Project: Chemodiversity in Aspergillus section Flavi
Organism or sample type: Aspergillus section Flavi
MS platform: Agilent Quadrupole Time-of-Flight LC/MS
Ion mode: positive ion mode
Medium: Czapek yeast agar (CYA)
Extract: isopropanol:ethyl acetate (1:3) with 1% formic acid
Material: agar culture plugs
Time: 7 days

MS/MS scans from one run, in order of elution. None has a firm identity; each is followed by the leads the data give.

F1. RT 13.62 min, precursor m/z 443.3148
(43.0533, 34) [C3H7+] (55.0551, 34) (57.0698, 20) [C4H9+] (69.0686, 100) (83.0846, 90) [C6H11+] (93.0683, 22) (121.0644, 18) [C8H9O+] (121.1012, 19) [C9H13+] (131.0014, 33) (199.1114, 20) [C14H15O+]
Call: Best ion formula, uncertain: C28H43O4+. (p = 0.80)

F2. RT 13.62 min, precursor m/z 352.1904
(95.0848, 12) [C7H11+] (119.0877, 10) (137.1308, 9) (163.1466, 8) (204.0653, 8) [C11H10NO3+ loss of C11H16] (216.0661, 98) [C12H10NO3+ loss of C10H16] (230.0818, 10) [C13H12NO3+ loss of C9H14] (251.0932, 11) [C16H13NO2+•] (258.1126, 18) [C15H16NO3+ loss of C7H10] (352.1910, 100) [C22H26NO3+ (precursor)]
Call: Best ion formula, uncertain: C22H26NO3+. (p = 0.79)

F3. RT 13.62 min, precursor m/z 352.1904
(110.0226, 30) [C5H4NO2+] (170.0595, 49) [C11H8NO+ loss of C11H18O2] (171.0672, 85) [C11H9NO+•] (188.0722, 32) (198.0539, 96) [C12H8NO2+ loss of C10H18O] (199.0630, 45) [C12H9NO2+•] (200.0694, 39) [C12H10NO2+ loss of C10H16O] (212.0691, 60) [C13H10NO2+ loss of C9H16O] (216.0668, 100) (238.0864, 55) [C15H12NO2+ loss of C7H14O]
Call: Best ion formula, uncertain: C22H26NO3+. A better scan would help confirm this. (p = 0.78)

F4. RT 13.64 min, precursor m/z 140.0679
(41.0366, 94) (55.0184, 100) [C3H3O+ loss of C2H8NNaO] (55.0525, 3) (67.9173, 3)
Call: Likely formula C5H11NO2 ([M+Na]+, ion C5H11NNaO2+). A better scan would help confirm this. (p = 0.73).
Chance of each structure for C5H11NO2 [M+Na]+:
- Isovaline, CCC(C)(N)C(=O)O: 25%
- CNC(C)(C)C(=O)O: 3%
- VALINE, CC(C)C(N)C(=O)O: 3%
- none of these: 69%

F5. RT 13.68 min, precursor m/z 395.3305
(81.0688, 22) [C6H9+] (83.0854, 23) [C6H11+] (111.1161, 39) [C8H15+] (201.1244, 27) (226.9513, 23) (241.1929, 20) (253.1934, 24) [C19H25+ loss of C9H18O] (311.2352, 20) [C22H31O+ loss of C6H12] (377.3180, 100) [C28H41+ loss of H2O] (395.3322, 94) [C28H43O+ (precursor)]
Call: Best ion formula, uncertain: C28H43O+. (p = 0.58).
Chance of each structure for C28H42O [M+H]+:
- dehydroergosterol, CC(C)C(C)C=CC(C)C1CCC2C3=CC=C4CC(O)CCC4(C)C3=CCC21C: 22%
- 24-methylcholesta-5,7,14,22-tetraen-3beta-ol, CC(C)C(C)C=CC(C)C1CC=C2C3=CC=C4CC(O)CCC4(C)C3CCC21C: 17%
- CC(C)=CCCC(C)=CCCc1ccccc1CCC=C(C)CCC1OC1(C)C: 5%
- none of these: 56%

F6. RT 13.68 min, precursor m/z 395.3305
(83.0824, 41) (105.0713, 54) (149.1329, 55) [C11H17+] (171.1154, 41) (187.1461, 37) (199.1484, 100) [C15H19+ loss of C13H24O] (211.1464, 46) [C16H19+ loss of C12H24O] (225.1625, 43) [C17H21+ loss of C11H22O] (253.1945, 49) [C19H25+ loss of C9H18O] (395.3292, 71) [C28H43O+ (precursor)]
Call: Best ion formula, uncertain: C28H43O+. (p = 0.75).
Chance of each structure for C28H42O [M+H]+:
- CC(C)=C(C)C=CC(C)C1CCC2C3=CC=C4CC(O)CCC4(C)C3CCC21C: 13%
- C=C1CCC(O)CC1=CC=C1CCCC2(C)C1CCC2C(C)C=CC(=C)C(C)C: 8%
- C=C(C=CC(C)C1CCC2C3=CC=C4CCCC(O)C4(C)C3CCC21C)C(C)C: 7%
- CC(C=CC(C)C1CCC2C3=CC=C4CCCCC4(C)C3CCC21C)=C(C)CO: 7%
- CC(C)=C(C)C=CC(C)C1CCC2C3=CC=C4CCC(O)CC4(C)C3CCC21C: 6%
- none of these: 59%

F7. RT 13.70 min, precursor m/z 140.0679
(43.0185, 9) [C2H3O+ loss of C3H8NNaO] (81.0542, 100) (81.0879, 3) (96.0776, 9) [C4H11NNa+ loss of CO2] (98.0954, 61) (98.1239, 3) (98.1376, 2) (99.0778, 16) (140.0676, 41) [C5H11NNaO2+ (precursor)]
Call: Likely formula C5H11NO2 ([M+Na]+, ion C5H11NNaO2+). A better scan would help confirm this. (p = 0.73).
Chance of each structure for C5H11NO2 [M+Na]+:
- Amyl nitrite, CCCCCON=O: 29%
- 2-methylpropyl carbamate, CC(C)COC(N)=O: 3%
- none of these: 68%

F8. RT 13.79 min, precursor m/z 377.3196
(41.0370, 10) (57.0691, 12) [C4H9+] (69.0694, 14) [C5H9+] (83.0846, 10) [C6H11+] (97.0997, 9) (148.1247, 10) [C11H16+•] (157.1004, 26) [C12H13+] (159.1159, 27) [C12H15+] (173.1309, 11) (377.3203, 100) [C28H41+ (precursor)]
Call: The ion is C28H41+. Class: Steroids and steroid derivatives. A better scan would help confirm this. (p = 0.94)

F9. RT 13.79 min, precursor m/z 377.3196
(57.0692, 23) [C4H9+] (69.0700, 91) [C5H9+] (81.0697, 16) [C6H9+] (93.0697, 51) [C7H9+] (109.1011, 37) [C8H13+] (133.1016, 16) [C10H13+] (142.0765, 83) [C11H10+•] (157.0994, 100) (159.1159, 97) [C12H15+] (207.1095, 32)
Call: The ion is C28H41+. (p = 0.93)

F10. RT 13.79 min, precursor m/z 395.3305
(57.0689, 20) [C4H9+] (69.0700, 23) [C5H9+] (70.0732, 14) (81.0693, 31) [C6H9+] (93.0695, 14) [C7H9+] (95.0849, 100) [C7H11+] (123.1145, 20) (172.1236, 22) [C13H16+•] (210.1384, 12) (249.1633, 32)
Call: Best ion formula, uncertain: C28H43O+. A better scan would help confirm this. (p = 0.79)

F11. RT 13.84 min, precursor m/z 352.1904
(116.0491, 9) [C8H6N+] (149.1324, 10) [C11H17+] (188.1541, 7) (189.1274, 6) [C13H17O+ loss of C9H9NO2] (210.0872, 7) (216.0649, 100) [C12H10NO3+ loss of C10H16] (230.0782, 12) (282.1125, 12) [C17H16NO3+ loss of C5H10] (334.1833, 17) (352.1912, 76) [C22H26NO3+ (precursor)]
Call: The ion is C22H26NO3+. A better scan would help confirm this. (p = 0.95)

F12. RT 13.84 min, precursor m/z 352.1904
(95.0860, 14) [C7H11+] (115.0528, 19) (144.0792, 16) (170.0952, 24) [C12H12N+ loss of C10H14O3] (199.0624, 67) [C12H9NO2+•] (200.0693, 22) [C12H10NO2+ loss of C10H16O] (212.0705, 47) [C13H10NO2+ loss of C9H16O] (216.0647, 100) [C12H10NO3+ loss of C10H16] (223.0989, 14) [C15H13NO+•] (230.0817, 20) [C13H12NO3+ loss of C9H14]
Call: Best ion formula, uncertain: C22H26NO3+. (p = 0.81)

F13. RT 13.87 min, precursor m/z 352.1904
(71.0602, 7) (109.1016, 11) [C8H13+] (128.0494, 12) [C9H6N+] (199.0614, 13) [C12H9NO2+•] (201.0769, 10) [C12H11NO2+•] (204.0613, 12) (216.0652, 74) [C12H10NO3+ loss of C10H16] (230.0813, 28) [C13H12NO3+ loss of C9H14] (256.0947, 16) (352.1901, 100) [C22H26NO3+ (precursor)]
Call: Best ion formula, uncertain: C22H26NO3+. (p = 0.65)

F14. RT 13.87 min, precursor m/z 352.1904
(115.0554, 38) (145.0971, 30) (170.0595, 34) [C11H8NO+ loss of C11H18O2] (171.0654, 69) (184.0776, 30) (198.0547, 66) [C12H8NO2+ loss of C10H18O] (199.0634, 100) [C12H9NO2+•] (200.0691, 43) (212.0678, 75) (216.0652, 82) [C12H10NO3+ loss of C10H16]
Call: Best ion formula, uncertain: C22H26NO3+. (p = 0.81)

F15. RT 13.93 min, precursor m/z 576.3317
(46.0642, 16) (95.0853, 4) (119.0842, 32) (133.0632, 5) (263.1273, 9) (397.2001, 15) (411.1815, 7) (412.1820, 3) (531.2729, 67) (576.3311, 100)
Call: Precursor loses C2H7N to 531.2729. Fragments with one fitting formula: 95.0853 C7H11+, 46.0642 C2H8N+.

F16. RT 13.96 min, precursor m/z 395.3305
(41.0377, 11) [C3H5+] (57.0692, 15) [C4H9+] (69.0694, 100) [C5H9+] (81.0695, 8) [C6H9+] (83.0851, 12) [C6H11+] (95.0857, 5) [C7H11+] (157.0996, 6) (169.1010, 7) [C13H13+] (195.1159, 5) [C15H15+] (197.1323, 5) [C15H17+ loss of C13H26O]
Call: Likely formula C28H42O ([M+H]+, ion C28H43O+). (p = 0.79).
Chance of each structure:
- CC(C)C(C)C=CC(C)C1CC=C2C3=C(CCC21C)C1(C)CCC(O)CC1=CC3 as [M+H]+: 30%
- Cc1c2c(cc3c1CCC1(C)C3CCC1C(C)C=CC(C)C(C)C)CC(O)CC2 as [M+H]+: 8%
- Cerevisterol, CC(C)C(C)C=CC(C)C1CCC2C3=CC(O)C4(O)CC(O)CCC4(C)C3CCC21C as [M+H-2H2O]+: 5%
- none of these: 57%

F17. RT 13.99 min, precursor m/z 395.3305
(41.0381, 26) [C3H5+] (55.0537, 17) [C4H7+] (57.0695, 19) [C4H9+] (69.0695, 100) [C5H9+] (81.0696, 19) [C6H9+] (83.0854, 19) [C6H11+] (109.1002, 7) [C8H13+] (157.1006, 10) [C12H13+] (169.1017, 9) [C13H13+] (211.1479, 7) [C16H19+ loss of C12H24O]
Call: Likely formula C28H42O ([M+H]+, ion C28H43O+). (p = 0.80).
Chance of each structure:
- CC(C)C(C)C=CC(C)C1CC=C2C3=C(CCC21C)C1(C)CCC(O)CC1=CC3 as [M+H]+: 30%
- Cc1c2c(cc3c1CCC1(C)C3CCC1C(C)C=CC(C)C(C)C)CC(O)CC2 as [M+H]+: 8%
- Cerevisterol, CC(C)C(C)C=CC(C)C1CCC2C3=CC(O)C4(O)CC(O)CCC4(C)C3CCC21C as [M+H-2H2O]+: 5%
- none of these: 57%

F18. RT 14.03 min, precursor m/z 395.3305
(41.0377, 26) [C3H5+] (55.0537, 17) [C4H7+] (57.0695, 19) [C4H9+] (69.0693, 100) [C5H9+] (81.0695, 18) [C6H9+] (83.0854, 13) [C6H11+] (143.0853, 5) [C11H11+] (171.1176, 6) (197.1321, 7) [C15H17+ loss of C13H26O] (211.1476, 8) [C16H19+ loss of C12H24O]
Call: Likely formula C28H42O ([M+H]+, ion C28H43O+). (p = 0.79).
Chance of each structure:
- CC(C)C(C)C=CC(C)C1CC=C2C3=C(CCC21C)C1(C)CCC(O)CC1=CC3 as [M+H]+: 30%
- Cc1c2c(cc3c1CCC1(C)C3CCC1C(C)C=CC(C)C(C)C)CC(O)CC2 as [M+H]+: 8%
- Cerevisterol, CC(C)C(C)C=CC(C)C1CCC2C3=CC(O)C4(O)CC(O)CCC4(C)C3CCC21C as [M+H-2H2O]+: 5%
- none of these: 57%

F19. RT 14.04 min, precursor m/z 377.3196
(69.0698, 12) [C5H9+] (85.9966, 8) (95.0845, 9) [C7H11+] (111.1169, 10) [C8H15+] (121.1015, 12) [C9H13+] (157.1003, 91) [C12H13+] (159.1166, 55) [C12H15+] (173.1323, 15) [C13H17+] (185.1309, 8) (377.3188, 100) [C28H41+ (precursor)]
Call: Best ion formula, uncertain: C28H41+. (p = 0.53)

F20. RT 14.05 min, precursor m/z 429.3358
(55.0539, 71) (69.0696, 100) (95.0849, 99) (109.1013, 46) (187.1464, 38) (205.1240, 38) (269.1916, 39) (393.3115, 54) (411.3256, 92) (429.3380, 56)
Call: The ion is C28H45O3+.

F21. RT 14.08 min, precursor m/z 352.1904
(43.0171, 24) [C2H3O+] (81.0694, 33) [C6H9+] (144.0433, 27) [C9H6NO+] (171.0684, 34) [C11H9NO+•] (198.0540, 57) [C12H8NO2+ loss of C10H18O] (199.0603, 31) (212.0714, 66) [C13H10NO2+ loss of C9H16O] (216.0658, 100) [C12H10NO3+ loss of C10H16] (224.0699, 34) [C14H10NO2+ loss of C8H16O] (238.0863, 34) [C15H12NO2+ loss of C7H14O]
Call: Best ion formula, uncertain: C22H26NO3+. (p = 0.81)

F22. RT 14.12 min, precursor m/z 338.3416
(57.0692, 100) [C4H9+] (69.0697, 99) [C5H9+] (71.0849, 57) [C5H11+] (81.0693, 40) [C6H9+] (83.0853, 90) [C6H11+] (95.0851, 44) [C7H11+] (97.1004, 90) [C7H13+] (100.0751, 65) [C5H10NO+] (109.1010, 53) [C8H13+] (135.1161, 41) [C10H15+]
Call: Likely formula C22H43NO ([M+H]+, ion C22H44NO+). A better scan would help confirm this. (p = 0.86)

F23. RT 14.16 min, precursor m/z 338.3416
(43.0533, 90) [C3H7+] (55.0543, 58) [C4H7+] (57.0694, 76) [C4H9+] (67.0543, 36) [C5H7+] (69.0690, 100) [C5H9+] (79.0534, 21) [C6H7+] (81.0694, 55) [C6H9+] (83.0847, 27) [C6H11+] (95.0855, 32) [C7H11+] (97.1006, 21) [C7H13+]
Call: Likely formula C22H43NO ([M+H]+, ion C22H44NO+). Class: Fatty Acyls. (p = 0.92)

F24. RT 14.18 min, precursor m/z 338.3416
(41.0382, 29) [C3H5+] (43.0537, 100) [C3H7+] (44.0129, 26) [CH2NO+] (55.0537, 59) [C4H7+] (57.0690, 65) [C4H9+] (67.0532, 64) [C5H7+] (69.0695, 67) [C5H9+] (71.0845, 38) [C5H11+] (83.0856, 49) [C6H11+] (95.0847, 31) [C7H11+]
Call: Likely formula C22H43NO ([M+H]+, ion C22H44NO+). Class: Fatty Acyls. (p = 0.91)

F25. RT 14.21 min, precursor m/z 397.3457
(55.0543, 40) [C4H7+] (69.0692, 100) [C5H9+] (109.1018, 13) [C8H13+] (129.0684, 40) (141.0671, 12) (143.0853, 23) [C11H11+] (159.1190, 29) (171.1149, 27) (197.1323, 19) [C15H17+] (239.1800, 23) [C18H23+ loss of C10H22O]
Call: Best ion formula, uncertain: C28H45O+. (p = 0.86)

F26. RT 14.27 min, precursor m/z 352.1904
(144.0416, 8) (198.0549, 4) [C12H8NO2+ loss of C10H18O] (216.0651, 66) [C12H10NO3+ loss of C10H16] (216.8983, 5) (230.0836, 18) (242.0810, 10) [C14H12NO3+ loss of C8H14] (244.0952, 5) [C14H14NO3+ loss of C8H12] (296.1259, 9) [C18H18NO3+ loss of C4H8] (334.1763, 9) (352.1909, 100) [C22H26NO3+ (precursor)]
Call: The ion is C22H26NO3+. A better scan would help confirm this. (p = 0.96)

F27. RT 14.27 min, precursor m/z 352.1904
(81.0698, 56) [C6H9+] (103.0520, 33) (127.0532, 30) [C10H7+] (132.0798, 27) [C9H10N+] (143.0708, 47) [C7H11O3+] (197.0836, 32) [C13H11NO+•] (198.0550, 39) [C12H8NO2+ loss of C10H18O] (199.0625, 100) [C12H9NO2+•] (212.0691, 55) [C13H10NO2+ loss of C9H16O] (216.0641, 100) [C12H10NO3+ loss of C10H16]
Call: Best ion formula, uncertain: C22H26NO3+. (p = 0.90)

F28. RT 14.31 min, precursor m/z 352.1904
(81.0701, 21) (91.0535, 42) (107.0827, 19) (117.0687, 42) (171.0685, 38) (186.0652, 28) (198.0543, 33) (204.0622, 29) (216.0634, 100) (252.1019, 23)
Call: Best ion formula, uncertain: C22H26NO3+.

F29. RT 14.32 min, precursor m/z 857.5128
(57.0694, 12) [C4H9+] (85.1014, 8) [C6H13+] (239.2340, 10) (283.0171, 100) [C6H13NaO9P+] (354.8876, 4) (575.5028, 15) (577.2710, 8) [C25H47NaO11P+] (597.4846, 6) (615.4927, 5) [C37H68NaO5+] (857.5104, 10) [C43H79NaO13P+ (precursor)]
Call: Likely the lipid PI 34:2 (C43H79O13P, [M+Na]+). (p = 0.87)

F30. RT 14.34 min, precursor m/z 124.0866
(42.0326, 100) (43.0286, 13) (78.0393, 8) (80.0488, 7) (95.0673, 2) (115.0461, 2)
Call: The ion is C6H10N3+. A better scan would help confirm this.
